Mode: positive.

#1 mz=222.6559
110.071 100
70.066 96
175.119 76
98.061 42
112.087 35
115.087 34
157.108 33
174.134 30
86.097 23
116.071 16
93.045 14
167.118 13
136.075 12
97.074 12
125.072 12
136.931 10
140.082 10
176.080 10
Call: Unassigned. Retention 0.4 min.

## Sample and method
Sample origin: Homo sapiens
Mass spectrometer: maXis
Preparation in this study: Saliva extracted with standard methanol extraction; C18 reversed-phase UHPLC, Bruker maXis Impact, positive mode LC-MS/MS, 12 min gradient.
Run details: extract: methanol; material: saliva; time: time point 5
Dataset: SEED - Saliva Metabolomics
